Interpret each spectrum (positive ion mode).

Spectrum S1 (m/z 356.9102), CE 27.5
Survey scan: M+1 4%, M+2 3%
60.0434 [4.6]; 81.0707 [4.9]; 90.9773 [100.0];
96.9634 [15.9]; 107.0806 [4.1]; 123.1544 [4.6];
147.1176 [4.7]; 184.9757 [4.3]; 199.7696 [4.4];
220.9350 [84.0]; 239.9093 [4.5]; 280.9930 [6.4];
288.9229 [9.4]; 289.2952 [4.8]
Reads as inorganic or metal-containing ion. This scan alone may not settle the call. Confidence 0.78. Retention 32.9 min.

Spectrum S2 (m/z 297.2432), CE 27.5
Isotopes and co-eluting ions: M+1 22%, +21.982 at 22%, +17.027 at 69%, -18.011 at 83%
57.0708 [40.7] C4H9+; 67.0551 [32.7] C5H7+; 81.0707 [74.7] C6H9+;
89.0604 [32.2]; 93.0706 [32.9] C7H9+; 95.0862 [80.9] C7H11+;
96.9631 [100.0]; 109.1017 [40.1] C8H13+; 121.1016 [50.6] C9H13+;
123.1173 [29.5] C9H15+; 149.1327 [29.2] C11H17+; 164.9211 [34.4];
166.9169 [48.2]; 279.2326 [76.8] C18H31O2+
The ion is C18H33O3+. Confidence 1.00. Retention 32.9 min.

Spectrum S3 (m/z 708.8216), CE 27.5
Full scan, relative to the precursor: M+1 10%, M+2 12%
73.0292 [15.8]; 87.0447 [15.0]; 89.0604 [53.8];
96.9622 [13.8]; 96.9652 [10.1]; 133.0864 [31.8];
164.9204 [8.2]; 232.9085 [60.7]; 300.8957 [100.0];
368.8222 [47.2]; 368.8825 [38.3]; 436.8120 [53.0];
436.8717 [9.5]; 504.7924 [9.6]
Small ions: 133.0864 C6H13O3+, 89.0604 C4H9O2+, 87.0447 C4H7O2+. No confident formula. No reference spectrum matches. Retention 32.9 min.

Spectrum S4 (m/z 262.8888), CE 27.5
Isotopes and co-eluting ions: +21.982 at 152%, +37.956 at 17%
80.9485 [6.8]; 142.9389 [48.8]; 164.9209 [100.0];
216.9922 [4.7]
Reads as inorganic or metal-containing ion. Confidence 0.80. Retention 33.0 min.

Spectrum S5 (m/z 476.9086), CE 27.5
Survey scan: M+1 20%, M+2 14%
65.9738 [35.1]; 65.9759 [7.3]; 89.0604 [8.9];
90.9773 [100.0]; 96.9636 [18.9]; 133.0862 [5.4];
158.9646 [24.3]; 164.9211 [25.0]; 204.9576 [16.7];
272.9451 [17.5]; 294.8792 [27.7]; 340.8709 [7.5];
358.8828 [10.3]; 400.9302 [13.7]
Reads as inorganic or metal-containing ion. Confidence 0.80. Retention 33.0 min.

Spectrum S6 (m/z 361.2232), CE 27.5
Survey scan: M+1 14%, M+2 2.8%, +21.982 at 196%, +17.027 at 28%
96.9651 [17.3]; 129.0186 [100.0] C5H5O4+; 157.0138 [8.7] C6H5O5+;
164.9211 [12.1]; 185.0811 [43.4] C9H13O4+; 224.1924 [3.6];
242.2101 [3.5]; 245.1392 [8.4] C12H21O5+ (*C(O)(CC(=O)OCCCC)C(=O)OCCCC); 324.0157 [3.2]
Likely Tributyl citrate, CCCCOC(=O)CC(O)(CC(=O)OCCCC)C(=O)OCCCC (C18H32O7, [M+H]+). Confidence 0.81. Retention 33.0 min.
Chance of each structure for C18H32O7 [M+H]+: Tributyl citrate, CCCCOC(=O)CC(O)(CC(=O)OCCCC)C(=O)OCCCC: 0.81 | tris(2-methylpropyl) 2-hydroxypropane-1,2,3-tricarboxylate, CC(C)COC(=O)CC(O)(CC(=O)OCC(C)C)C(=O)OCC(C)C: 0.05 | not listed: 0.14

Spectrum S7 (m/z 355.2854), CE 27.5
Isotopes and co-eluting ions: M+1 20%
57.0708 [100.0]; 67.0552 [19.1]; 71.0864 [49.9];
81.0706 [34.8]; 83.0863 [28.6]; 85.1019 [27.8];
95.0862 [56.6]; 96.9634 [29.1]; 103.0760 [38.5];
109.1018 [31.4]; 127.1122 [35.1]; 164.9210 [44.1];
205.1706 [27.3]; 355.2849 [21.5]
Small ions: 127.1122 C8H15O+, 109.1018 C8H13+, 103.0760 C5H11O2+, 95.0862 C7H11+, 85.1019 C6H13+, 83.0863 C6H11+, 81.0706 C6H9+. No confident formula. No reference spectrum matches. Retention 33.0 min.

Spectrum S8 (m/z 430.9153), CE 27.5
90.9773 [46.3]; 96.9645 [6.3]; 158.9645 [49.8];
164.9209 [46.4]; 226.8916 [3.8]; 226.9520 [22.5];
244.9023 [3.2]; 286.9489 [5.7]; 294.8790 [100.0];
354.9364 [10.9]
Reads as inorganic or metal-containing ion. Confidence 0.80. The spectrum may be mixed. Retention 33.0 min.

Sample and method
Source: Homo sapiens
Acquired on: Thermo Q Exactive Orbitrap
Study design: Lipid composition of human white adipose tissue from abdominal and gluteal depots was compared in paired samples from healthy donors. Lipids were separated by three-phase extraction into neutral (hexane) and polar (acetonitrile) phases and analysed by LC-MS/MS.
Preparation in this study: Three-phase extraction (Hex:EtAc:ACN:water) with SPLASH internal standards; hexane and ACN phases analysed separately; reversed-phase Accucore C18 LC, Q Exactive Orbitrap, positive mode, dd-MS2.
Sample: extract: acetonitrile phase (polar lipids); material: adipose tissue; clinical group: healthy; chromatography: Reversed phase; Thermo Accucore C18 (150 x 2.1mm,2.6um)
Study: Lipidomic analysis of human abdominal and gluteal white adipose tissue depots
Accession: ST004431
